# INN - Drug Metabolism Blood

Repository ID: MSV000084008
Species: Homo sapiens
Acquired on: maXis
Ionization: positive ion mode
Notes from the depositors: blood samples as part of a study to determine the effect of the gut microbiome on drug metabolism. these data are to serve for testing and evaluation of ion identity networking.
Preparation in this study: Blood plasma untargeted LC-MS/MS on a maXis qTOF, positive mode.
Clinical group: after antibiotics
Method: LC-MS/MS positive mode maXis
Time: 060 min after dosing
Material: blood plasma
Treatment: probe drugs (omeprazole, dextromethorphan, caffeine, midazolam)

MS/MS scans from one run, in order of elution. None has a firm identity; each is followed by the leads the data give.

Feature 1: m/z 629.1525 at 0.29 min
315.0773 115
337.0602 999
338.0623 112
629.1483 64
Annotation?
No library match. Ranked ion formulas (unconfirmed): C30H29O15+ (score 0.26, explains 100%).

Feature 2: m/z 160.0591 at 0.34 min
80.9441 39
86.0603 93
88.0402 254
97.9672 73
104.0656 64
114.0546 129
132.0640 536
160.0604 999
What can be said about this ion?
Tentative composition C6H10NO4+. A better scan would help confirm this. Estimated probability 0.81.
Ranked candidates: 2-(2-oxomorpholin-4-yl)acetic acid, O=C(O)CN1CCOC(=O)C1 as [M+H]+: 8% | N-(2-hydroxyethyl)iminodiacetic acid, O=C(O)CN(CCO)CC(=O)O as [M+H-H2O]+: 5% | none of these: 87%
Peak formulas, by exact mass: 160.0604 C6H10NO4+ precursor | 132.0640 C5H10NO3+ loss of CO | 114.0546 C5H8NO2+ loss of CH2O2 | 88.0402 C3H6NO2+ loss of C3H4O2 | 86.0603 C4H8NO+ loss of C2H2O3

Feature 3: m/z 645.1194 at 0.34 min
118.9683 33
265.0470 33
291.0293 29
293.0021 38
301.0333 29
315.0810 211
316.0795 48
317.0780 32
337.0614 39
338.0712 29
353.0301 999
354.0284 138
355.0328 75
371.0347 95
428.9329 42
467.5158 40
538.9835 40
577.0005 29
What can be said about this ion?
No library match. Ranked ion formulas (unconfirmed): C20H31N4O16P2+ (score 0.13, explains 86%).

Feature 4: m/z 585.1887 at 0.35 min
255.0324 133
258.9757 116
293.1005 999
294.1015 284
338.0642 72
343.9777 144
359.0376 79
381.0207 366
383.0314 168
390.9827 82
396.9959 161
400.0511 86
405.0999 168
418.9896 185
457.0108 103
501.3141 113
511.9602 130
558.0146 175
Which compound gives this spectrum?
Composition C20H33N4O16+; not identified further. A better scan would help confirm this. Estimated probability 0.96.
Peak formulas, by exact mass: 400.0511 C10H14N3O14+ loss of C10H19NO2 | 396.9959 C10H9N2O15+ loss of C10H24N2O | 390.9827 C6H7N4O16+ loss of C14H26 | 383.0314 C9H11N4O13+ | 381.0207 C9H9N4O13+ | 359.0376 C5H15N2O16+ | 338.0642 C6H16N3O13+

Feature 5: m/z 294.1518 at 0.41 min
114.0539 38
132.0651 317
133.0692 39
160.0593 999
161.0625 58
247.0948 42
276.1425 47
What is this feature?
C12H24NO7+; most likely C12H23NO7 as [M+H]+. No structure assigned. Class: Carboxylic acids and derivatives. Estimated probability 0.77.
Peak formulas, by exact mass: 276.1425 C12H22NO6+ loss of H2O | 160.0593 C6H10NO4+ loss of C6H14O3 | 132.0651 C5H10NO3+ loss of C7H14O4

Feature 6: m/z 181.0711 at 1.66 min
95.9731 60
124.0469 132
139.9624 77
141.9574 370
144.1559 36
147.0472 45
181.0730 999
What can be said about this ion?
Composition C7H9N4O2+; not identified further. A better scan would help confirm this.

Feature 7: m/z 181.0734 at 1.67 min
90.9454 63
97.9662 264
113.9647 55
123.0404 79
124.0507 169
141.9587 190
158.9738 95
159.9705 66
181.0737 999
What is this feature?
Composition C7H9N4O2+; not identified further. A better scan would help confirm this.

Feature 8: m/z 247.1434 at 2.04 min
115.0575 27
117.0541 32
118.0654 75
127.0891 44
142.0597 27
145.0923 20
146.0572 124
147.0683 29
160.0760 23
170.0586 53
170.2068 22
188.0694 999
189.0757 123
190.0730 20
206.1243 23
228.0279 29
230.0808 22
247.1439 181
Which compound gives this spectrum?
Composition C14H19N2O2+; not identified further. A better scan would help confirm this. Estimated probability 0.98.
Peak formulas, by exact mass: 247.1439 C14H19N2O2+ precursor | 188.0694 C11H10NO2+ loss of C3H9N | 170.0586 C11H8NO+ loss of C3H11NO | 118.0654 C8H8N+ loss of C6H11NO2

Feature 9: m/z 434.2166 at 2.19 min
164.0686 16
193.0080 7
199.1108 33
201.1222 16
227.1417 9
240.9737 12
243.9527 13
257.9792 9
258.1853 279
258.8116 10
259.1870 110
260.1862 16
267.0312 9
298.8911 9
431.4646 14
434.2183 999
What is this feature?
Tentative composition C23H32NO7+. A better scan would help confirm this. Estimated probability 0.74.
Ranked candidates for C23H31NO7 [M+H]+: dextrorphan O-glucuronide, CN1CCC23CCCCC2C1Cc1ccc(OC2OC(C(=O)O)C(O)C(O)C2O)cc13: 24% | CN1CCC23CCC1CC2CCc1ccc(OC2OC(C(=O)O)C(O)C(O)C2O)cc13: 3% | none of these: 73%
Peak formulas, by exact mass: 434.2183 C23H32NO7+ precursor | 260.1862 C13H26NO4+ loss of C10H6O3 | 258.1853 C17H24NO+ loss of C6H8O6 | 199.1108 C14H15O+

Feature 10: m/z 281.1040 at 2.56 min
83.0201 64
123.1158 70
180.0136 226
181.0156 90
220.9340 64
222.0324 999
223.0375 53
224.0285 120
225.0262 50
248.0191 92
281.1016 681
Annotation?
[M]+ of C14H18ClN2O2, probably 4-[(3-chlorophenyl)carbamoyloxy]but-2-ynyl-trimethylazanium, C[N+](C)(C)CC#CCOC(=O)Nc1cccc(Cl)c1. Estimated probability 0.82.
Ranked candidates for C14H18ClN2O2 [M]+: 4-[(3-chlorophenyl)carbamoyloxy]but-2-ynyl-trimethylazanium, C[N+](C)(C)CC#CCOC(=O)Nc1cccc(Cl)c1: 82% | none of these: 18%
Peak formulas, by exact mass: 222.0324 C11H9ClNO2+ loss of C3H9N | 123.1158 C9H15+ loss of C5H3ClN2O2

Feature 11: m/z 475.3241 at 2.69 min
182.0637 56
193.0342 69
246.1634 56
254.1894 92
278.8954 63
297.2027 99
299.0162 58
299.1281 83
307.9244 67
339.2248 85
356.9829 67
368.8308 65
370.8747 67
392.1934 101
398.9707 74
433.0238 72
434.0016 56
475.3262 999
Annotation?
Composition C24H44N4NaO4+; not identified further. Another ion of the same compound would help confirm this.

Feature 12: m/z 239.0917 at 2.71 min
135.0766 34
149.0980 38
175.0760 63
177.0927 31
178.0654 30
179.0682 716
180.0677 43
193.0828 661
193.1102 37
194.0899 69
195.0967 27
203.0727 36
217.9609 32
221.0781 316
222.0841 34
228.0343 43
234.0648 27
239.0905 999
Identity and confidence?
Composition C12H15O5+; not identified further. A better scan would help confirm this.

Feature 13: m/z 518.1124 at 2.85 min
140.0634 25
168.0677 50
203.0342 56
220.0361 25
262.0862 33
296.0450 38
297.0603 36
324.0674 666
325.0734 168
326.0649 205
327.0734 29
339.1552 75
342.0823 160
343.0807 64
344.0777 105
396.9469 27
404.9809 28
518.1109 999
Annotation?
Tentatively 1-hydroxymidazolam beta-glucuronide, O=C(O)C1OC(OCc2ncc3n2-c2ccc(Cl)cc2C(c2ccccc2F)=NC3)C(O)C(O)C1O or a related isomer (C24H21ClFN3O7, [M+H]+). Class: Benzodiazepines. Estimated probability 0.63.
Ranked candidates for C24H21ClFN3O7 [M+H]+: 1-hydroxymidazolam beta-glucuronide, O=C(O)C1OC(OCc2ncc3n2-c2ccc(Cl)cc2C(c2ccccc2F)=NC3)C(O)C(O)C1O: 63% | 4-hydroxymidazolam beta-glucuronide, Cc1ncc2n1-c1ccc(Cl)cc1C(c1ccccc1F)=NC2OC1OC(C(=O)O)C(O)C(O)C1O: 5% | none of these: 32%
Peak formulas, by exact mass: 518.1109 C24H22ClFN3O7+ precursor | 342.0823 C18H14ClFN3O+ loss of C6H8O6 | 168.0677 C5H11FNO4+

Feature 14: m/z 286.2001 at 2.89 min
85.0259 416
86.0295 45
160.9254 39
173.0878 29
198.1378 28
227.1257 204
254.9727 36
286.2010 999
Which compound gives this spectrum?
Composition C15H28NO4+; not identified further. A better scan would help confirm this.

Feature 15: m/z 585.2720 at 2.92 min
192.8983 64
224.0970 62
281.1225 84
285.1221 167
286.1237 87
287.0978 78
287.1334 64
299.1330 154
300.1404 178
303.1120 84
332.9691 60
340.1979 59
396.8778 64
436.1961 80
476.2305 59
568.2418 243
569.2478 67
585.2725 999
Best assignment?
Tentative composition C33H37N4O6+. A better scan would help confirm this. Estimated probability 0.82.
Peak formulas, by exact mass: 585.2725 C33H37N4O6+ precursor | 568.2418 C33H34N3O6+ loss of NH3 | 476.2305 C31H30N3O2+ loss of C2H7NO4 | 300.1404 C21H18NO+ | 299.1330 C12H19N4O5+ | 287.1334 C11H19N4O5+ | 287.0978 C10H15N4O6+ | 286.1237 C20H16NO+ | 281.1225 C12H17N4O4+

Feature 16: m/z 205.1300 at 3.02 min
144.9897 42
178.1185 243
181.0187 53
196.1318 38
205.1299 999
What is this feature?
Composition C10H18N2NaO+; not identified further. A better scan would help confirm this. Estimated probability 0.92.
Peak formulas, by exact mass: 205.1299 C10H18N2NaO+ precursor | 178.1185 C9H17NNaO+ loss of HCN

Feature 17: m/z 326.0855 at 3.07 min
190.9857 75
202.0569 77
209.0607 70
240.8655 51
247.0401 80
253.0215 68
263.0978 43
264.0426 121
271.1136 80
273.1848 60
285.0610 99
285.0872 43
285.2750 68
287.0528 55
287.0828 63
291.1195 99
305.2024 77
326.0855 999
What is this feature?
Tentative composition C18H14ClFN3+.

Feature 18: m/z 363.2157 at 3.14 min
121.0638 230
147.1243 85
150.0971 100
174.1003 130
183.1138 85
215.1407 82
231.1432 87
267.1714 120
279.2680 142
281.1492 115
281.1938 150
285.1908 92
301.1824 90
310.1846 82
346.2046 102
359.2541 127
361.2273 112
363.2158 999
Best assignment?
Composition C21H31O5+; not identified further. A better scan would help confirm this.

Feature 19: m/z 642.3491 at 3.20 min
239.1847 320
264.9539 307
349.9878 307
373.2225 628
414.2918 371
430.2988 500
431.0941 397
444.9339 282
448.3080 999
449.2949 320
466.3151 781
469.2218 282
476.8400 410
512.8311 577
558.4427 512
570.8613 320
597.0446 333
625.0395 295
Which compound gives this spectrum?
Tentative composition C32H52NO12+. A better scan would help confirm this. Much of the strong signal is not assigned to this ion.

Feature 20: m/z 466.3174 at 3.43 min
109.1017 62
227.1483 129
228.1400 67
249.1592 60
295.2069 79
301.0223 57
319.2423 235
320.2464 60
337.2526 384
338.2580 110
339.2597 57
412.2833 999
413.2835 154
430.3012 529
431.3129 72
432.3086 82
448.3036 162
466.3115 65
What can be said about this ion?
[M+H]+ of C26H43NO6; best candidate, uncertain: glycocholic acid, CC(CCC(=O)NCC(=O)O)C1CCC2C3C(O)CC4CC(O)CCC4(C)C3CC(O)C12C. Class: Steroids and steroid derivatives. Estimated probability 0.66.
Ranked candidates for C26H43NO6 [M+H]+: glycocholic acid, CC(CCC(=O)NCC(=O)O)C1CCC2C3C(O)CC4CC(O)CCC4(C)C3CC(O)C12C: 66% | CC(CCC(=O)NCC(=O)O)C1CCC2C3(O)CCC4CC(O)CCC4(C)C3CC(O)C12C: 4% | none of these: 30%
Peak formulas, by exact mass: 466.3115 C26H44NO6+ precursor | 448.3036 C26H42NO5+ loss of H2O | 412.2833 C26H38NO3+ loss of 3 H2O | 337.2526 C24H33O+ loss of C2H11NO5 | 319.2423 C24H31+ loss of C2H13NO6 | 228.1400 C15H18NO+ | 109.1017 C8H13+

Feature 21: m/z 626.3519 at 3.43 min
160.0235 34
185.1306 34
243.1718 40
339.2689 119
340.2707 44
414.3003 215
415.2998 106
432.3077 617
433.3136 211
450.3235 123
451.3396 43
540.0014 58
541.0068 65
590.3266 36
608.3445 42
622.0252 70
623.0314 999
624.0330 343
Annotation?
C32H52NO11+; most likely C32H51NO11 as [M+H]+. No structure assigned. Class: Steroids and steroid derivatives. Estimated probability 0.96.
Ranked candidates for C32H51NO11 [M+H]+: Glycochenodeoxycholic acid 3-glucuronide, CC(CCC(=O)NCC(=O)O)C1CCC2C3C(O)CC4CC(OC5OC(C(=O)O)C(O)C(O)C5O)CCC4(C)C3CCC12C: 24% | CC(CCC(=O)NCC(=O)O)C1CCC2C3CCC4CC(OC5OC(C(=O)O)C(O)C(O)C5O)CCC4(C)C3CC(O)C12C (in silico): 5% | none of these: 71%
Peak formulas, by exact mass: 608.3445 C32H50NO10+ loss of H2O | 451.3396 C27H47O5+ loss of C5H5NO6 | 450.3235 C26H44NO5+ loss of C6H8O6 | 415.2998 C30H39O+ | 414.3003 C26H40NO3+ | 339.2689 C24H35O+ | 243.1718 C17H23O+

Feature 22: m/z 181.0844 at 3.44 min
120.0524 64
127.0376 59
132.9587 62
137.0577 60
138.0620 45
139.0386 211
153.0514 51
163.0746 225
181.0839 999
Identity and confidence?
C10H13O3+; most likely C10H12O3 as [M+H]+. No structure assigned. A better scan would help confirm this. Estimated probability 0.82.
Peak formulas, by exact mass: 181.0839 C10H13O3+ precursor | 163.0746 C10H11O2+ loss of H2O | 139.0386 C7H7O3+ loss of C3H6 | 127.0376 C6H7O3+ loss of C4H6

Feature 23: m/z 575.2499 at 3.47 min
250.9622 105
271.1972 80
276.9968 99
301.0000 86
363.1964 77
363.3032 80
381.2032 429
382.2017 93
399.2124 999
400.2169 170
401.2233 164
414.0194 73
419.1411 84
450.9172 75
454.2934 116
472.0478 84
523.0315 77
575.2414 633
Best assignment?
Tentative composition C28H40NaO11+. A better scan would help confirm this. Estimated probability 0.78.
Peak formulas, by exact mass: 575.2414 C28H40NaO11+ precursor | 399.2124 C22H32NaO5+ loss of C6H8O6 | 250.9622 C4H4NaO11+

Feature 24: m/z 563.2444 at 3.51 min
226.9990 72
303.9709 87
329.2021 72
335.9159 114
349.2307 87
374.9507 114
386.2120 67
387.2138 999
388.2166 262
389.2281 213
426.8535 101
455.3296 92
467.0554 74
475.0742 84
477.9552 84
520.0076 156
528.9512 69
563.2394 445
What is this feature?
Composition C27H40NaO11+; not identified further. A better scan would help confirm this. Estimated probability 0.92.
Peak formulas, by exact mass: 387.2138 C21H32NaO5+ loss of C6H8O6

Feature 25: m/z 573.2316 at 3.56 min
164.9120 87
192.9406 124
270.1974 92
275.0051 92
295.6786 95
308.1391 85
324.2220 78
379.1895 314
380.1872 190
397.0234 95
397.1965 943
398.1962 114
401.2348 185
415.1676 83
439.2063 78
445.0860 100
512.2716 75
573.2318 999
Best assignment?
Tentative composition C28H38NaO11+. Estimated probability 0.59.
Peak formulas, by exact mass: 573.2318 C28H38NaO11+ precursor | 401.2348 C24H33O5+ loss of C4H5NaO6 | 397.1965 C22H30NaO5+ loss of C6H8O6 | 275.0051 C9H7O10+
